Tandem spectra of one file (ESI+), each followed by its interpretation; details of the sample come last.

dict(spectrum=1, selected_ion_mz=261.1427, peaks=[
    (84.043,25,"C4H6NO+"),
    (84.079,58,"C5H10N+"),
    (86.094,100,"C5H12N+"),
    (100.019,46),
    (101.058,16,"C5H9O2+"),
    (122.070,24),
    (123.042,13,"C7H7O2+"),
    (129.101,17,"C6H13N2O+"),
    (130.085,26,"C6H12NO2+"),
    (131.057,17),
    (132.100,50,"C6H14NO2+"),
    (136.074,41,"C8H10NO+"),
    (144.100,13,"C7H14NO2+"),
    (146.025,15),
    (146.090,24),
    (148.057,25),
    (165.053,16,"C9H9O3+"),
    (200.125,36,"C10H18NO3+")
])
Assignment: Best ion formula, uncertain: C11H21N2O5+. A better scan would help confirm this. RT = 24 s

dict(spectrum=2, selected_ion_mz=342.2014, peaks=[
    (84.043,13,"C4H6NO+"),
    (84.079,14,"C5H10N+"),
    (86.095,33,"C5H12N+"),
    (110.069,100,"C5H8N3+"),
    (111.054,16,"C5H7N2O+"),
    (116.068,56,"C5H10NO2+"),
    (156.074,43,"C6H10N3O2+"),
    (171.075,12,"C7H11N2O3+"),
    (182.127,16,"C9H16N3O+"),
    (183.110,35,"C9H15N2O2+"),
    (196.058,21,"C9H10NO4+"),
    (201.121,14,"C9H17N2O3+"),
    (211.106,15,"C10H15N2O3+"),
    (225.123,12),
    (296.195,43,"C15H26N3O3+"),
    (323.169,12),
    (340.153,11),
    (342.200,66,"precursor")
])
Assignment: Best ion formula, uncertain: C16H28N3O5+. RT = 48 s

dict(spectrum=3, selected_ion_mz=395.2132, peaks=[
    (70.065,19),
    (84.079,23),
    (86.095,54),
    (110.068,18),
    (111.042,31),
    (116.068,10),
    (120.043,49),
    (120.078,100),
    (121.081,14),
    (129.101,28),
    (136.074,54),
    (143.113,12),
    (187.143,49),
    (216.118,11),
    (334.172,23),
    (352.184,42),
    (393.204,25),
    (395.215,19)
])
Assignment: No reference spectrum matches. No formula scored well. By mass alone: 86.095 C5H12N+, 84.079 C5H10N+, 70.065 C4H8N+. Possible markers: 86.095 (leucine or isoleucine immonium), 84.079 (lysine or pipecolate immonium), 70.065 (proline immonium). RT = 145 s

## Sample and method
Organism: Homo sapiens
MS platform: maXis
Run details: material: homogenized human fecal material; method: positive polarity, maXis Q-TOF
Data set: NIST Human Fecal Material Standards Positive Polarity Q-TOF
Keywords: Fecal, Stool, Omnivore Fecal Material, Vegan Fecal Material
